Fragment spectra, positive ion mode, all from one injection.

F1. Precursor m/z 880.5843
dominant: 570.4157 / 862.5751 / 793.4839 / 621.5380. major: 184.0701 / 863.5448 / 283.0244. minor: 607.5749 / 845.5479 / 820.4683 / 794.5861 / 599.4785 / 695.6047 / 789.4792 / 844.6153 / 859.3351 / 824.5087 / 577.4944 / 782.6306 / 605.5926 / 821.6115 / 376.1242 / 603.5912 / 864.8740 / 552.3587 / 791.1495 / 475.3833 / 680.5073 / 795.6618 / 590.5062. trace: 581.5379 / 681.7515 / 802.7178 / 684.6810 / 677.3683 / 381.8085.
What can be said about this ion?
Losses from the precursor: H2O to 862.5751, H2O + NH3 to 845.5479, C3H2O3 to 794.5861. tR 1626 s.

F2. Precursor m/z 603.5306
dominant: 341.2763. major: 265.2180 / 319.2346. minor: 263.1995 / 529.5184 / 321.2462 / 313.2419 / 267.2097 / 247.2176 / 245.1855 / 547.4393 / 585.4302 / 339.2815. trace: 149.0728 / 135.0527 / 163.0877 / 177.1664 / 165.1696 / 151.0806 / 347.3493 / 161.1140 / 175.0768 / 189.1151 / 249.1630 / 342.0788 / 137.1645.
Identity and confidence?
Best ion formula, uncertain: C39H71O4+. tR 1632 s.

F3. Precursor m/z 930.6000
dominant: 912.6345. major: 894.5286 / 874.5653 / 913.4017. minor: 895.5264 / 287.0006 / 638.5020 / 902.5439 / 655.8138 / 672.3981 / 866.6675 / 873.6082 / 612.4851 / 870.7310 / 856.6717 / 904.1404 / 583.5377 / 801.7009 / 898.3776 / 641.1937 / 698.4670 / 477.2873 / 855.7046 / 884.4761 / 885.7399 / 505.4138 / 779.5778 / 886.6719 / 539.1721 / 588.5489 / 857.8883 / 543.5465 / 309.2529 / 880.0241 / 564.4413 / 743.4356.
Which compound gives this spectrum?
Best ion formula, uncertain: C49H89NO13P+. This scan alone may not settle the call. Much of the strong signal is not assigned to this ion. tR 1633 s.

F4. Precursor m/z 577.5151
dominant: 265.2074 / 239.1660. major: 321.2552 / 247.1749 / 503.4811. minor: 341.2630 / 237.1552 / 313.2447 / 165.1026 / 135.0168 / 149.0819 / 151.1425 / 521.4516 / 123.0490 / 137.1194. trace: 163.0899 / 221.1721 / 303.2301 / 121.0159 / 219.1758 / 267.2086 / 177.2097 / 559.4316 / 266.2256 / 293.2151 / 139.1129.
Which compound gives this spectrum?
Best ion formula, uncertain: C37H69O4+. This scan alone may not settle the call. tR 1609 s.

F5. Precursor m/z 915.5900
dominant: 655.5629 [C43H75O4+]. major: 897.5683 / 915.5894 [precursor] / 654.7760. minor: 697.4220 [C34H66O12P+] / 653.6990 / 371.3191 / 879.4143 / 369.3035 / 599.4390 [C34H64O6P+] / 370.3097 / 859.5656 [C46H84O12P+ loss of C3H4O]. trace: 898.7069 / 342.2905 / 886.7010 / 635.5511 / 869.7216 / 656.3375 / 377.1511 / 565.4055 / 341.2518 / 887.8724 / 563.3811 / 269.2484.
What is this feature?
Likely the lipid PI 40:4 (C49H87O13P, [M+H]+). Estimated probability 0.75. tR 1624 s.

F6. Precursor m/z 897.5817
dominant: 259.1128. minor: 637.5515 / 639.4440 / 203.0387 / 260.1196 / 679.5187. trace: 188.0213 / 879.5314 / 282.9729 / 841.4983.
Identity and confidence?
Best ion formula, uncertain: C49H86O12P+. This ion alone may not settle the call. tR 1629 s.

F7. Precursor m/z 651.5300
dominant: 341.2437 [C23H33O2+]. minor: 367.2234 [C24H31O3+] / 595.2843 / 633.4516 / 267.1691 / 185.0420 / 293.1626 / 171.0226 / 159.0435 [C10H7O2+] / 183.0347 / 199.0682 / 201.0790 / 213.0829 / 169.0318 / 211.0730 [C14H11O2+] / 157.0282 / 145.0124 / 197.1186 / 173.0453 / 209.0500 / 155.0019 / 223.0590 / 225.0945 / 195.0551 / 181.0433 / 143.0036 / 311.1946. trace: 239.0884 / 325.2101 / 253.1172 / 140.9711 / 339.2720 / 227.0967 / 369.2456 / 237.1003 / 634.4886.
Annotation?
Best ion formula, uncertain: C43H71O4+. This scan alone may not settle the call. Estimated probability 0.79. tR 1623 s.

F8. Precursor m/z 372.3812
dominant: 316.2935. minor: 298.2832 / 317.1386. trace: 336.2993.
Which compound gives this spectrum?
Best ion formula, uncertain: C23H50NO2+. This scan alone may not settle the call. Much of the strong signal is not assigned to this ion. tR 1646 s.

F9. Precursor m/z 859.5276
dominant: 599.5133 / 282.9390 / 674.5197 / 841.5920. major: 673.5336 [C42H73O6+ loss of C3H7O7P] / 577.5185 [C37H69O4+] / 772.5158 [C42H77O10P+•] / 840.5842 / 771.5076. minor: 183.9943 / 842.5956 / 652.6140 / 859.5253 [precursor] / 207.9477 [C4O10+•] / 675.5085 [C41H72O5P+ loss of C4H8O8] / 803.4656 [C41H72O13P+ loss of C4H8] / 578.6221 / 600.5511 / 761.6552 / 760.6769 / 651.5429 [C40H76O4P+] / 823.7254 / 617.6102 / 773.5665 / 259.1759 / 824.6797. trace: 653.6345 / 283.9807 / 692.5427 / 260.0692 / 799.5424 / 603.4204 / 649.7214 / 822.6881 / 691.5436 / 745.5116.
Which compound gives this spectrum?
Tentatively the lipid PI 36:4 (C45H79O13P, [M+H]+). This scan alone may not settle the call. Estimated probability 0.69. tR 1630 s.

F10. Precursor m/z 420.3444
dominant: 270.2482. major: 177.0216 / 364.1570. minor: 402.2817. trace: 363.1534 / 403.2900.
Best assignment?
Best ion formula, uncertain: C26H46NO3+. This scan alone may not settle the call. Much of the strong signal is not assigned to this ion. tR 1642 s.

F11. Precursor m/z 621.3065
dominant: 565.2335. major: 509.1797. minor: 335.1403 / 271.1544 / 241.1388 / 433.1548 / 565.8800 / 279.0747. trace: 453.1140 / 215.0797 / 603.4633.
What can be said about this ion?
The ion is C33H51O7P2+. This scan alone may not settle the call. Much of the strong signal is not assigned to this ion. tR 1628 s.

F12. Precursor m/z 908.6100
dominant: 648.5841 / 650.5756 / 890.4957. major: 879.5823 [C45H86NO13P+•] / 649.5469 / 647.5571 [C41H75O5+]. minor: 283.0295 / 626.4781 [C32H68NO10+] / 628.6674 / 891.4379 / 712.6766 [C44H90NO5+ loss of C3HO8P] / 873.5762 [C47H86O12P+ loss of H2O + NH3] / 284.1449 / 779.4763 / 280.8938 / 712.0010 / 836.4417. trace: 342.3642 / 848.6060 / 603.6055 [C41H79O2+] / 656.4086 [C31H63NO11P+] / 872.6559 / 668.5856 / 449.2682 [C29H37O4+] / 595.3602 [C29H56O10P+] / 817.7806 / 341.3275 / 809.2798 / 761.5058 / 880.5870 / 287.0763 / 723.4955 / 629.5350 / 852.5728 / 768.7477 / 625.2457.
Identity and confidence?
Best ion formula, uncertain: C47H91NO13P+. This ion alone may not settle the call. Estimated probability 0.55. tR 1639 s.

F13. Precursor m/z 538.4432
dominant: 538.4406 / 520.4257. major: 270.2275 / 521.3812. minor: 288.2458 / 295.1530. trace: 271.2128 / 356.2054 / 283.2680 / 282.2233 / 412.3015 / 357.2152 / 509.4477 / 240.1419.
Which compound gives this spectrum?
Best ion formula, uncertain: C32H60NO5+. This scan alone may not settle the call. tR 1609 s.

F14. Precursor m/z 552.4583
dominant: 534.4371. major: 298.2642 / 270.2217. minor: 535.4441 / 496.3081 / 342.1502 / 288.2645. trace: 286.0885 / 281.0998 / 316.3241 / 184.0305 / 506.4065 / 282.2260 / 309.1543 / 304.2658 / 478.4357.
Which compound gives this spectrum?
Best ion formula, uncertain: C33H62NO5+. This scan alone may not settle the call. tR 1630 s.

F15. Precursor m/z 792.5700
dominant: 607.5231 [C38H71O5+ loss of C4H12NO5P]. major: 606.5947. minor: 605.5391 / 774.5159 / 184.0294. trace: 608.1409 / 521.4917 / 297.0786 / 651.5486 / 610.3547 / 775.4933 / 652.5375.
Which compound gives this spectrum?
Best ion formula, uncertain: C42H83NO10P+. Estimated probability 0.63. tR 1612 s.

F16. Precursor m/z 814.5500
dominant: 629.5369. minor: 628.6201 [C39H82NO4+ loss of C3NaO6P] / 627.5876 [C39H79O5+ loss of C3H3NNaO5P] / 796.5856 / 630.1839. trace: 603.5521 [C36H75O6+] / 184.0167.
Best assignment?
Likely the lipid PS 36:0 (C42H82NO10P, [M+Na]+). This ion alone may not settle the call. Estimated probability 0.77. tR 1641 s.

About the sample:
Organism: Homo sapiens
Acquired on: LTQ Orbitrap Velos
Preparation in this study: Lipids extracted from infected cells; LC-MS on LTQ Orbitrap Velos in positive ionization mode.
Sample metadata: strain: 2B4; time: 36 h post-infection; material: cells; method: lipidomics, positive ionization, LTQ Orbitrap Velos; dose: MOI 5; treatment: mock infection
Title: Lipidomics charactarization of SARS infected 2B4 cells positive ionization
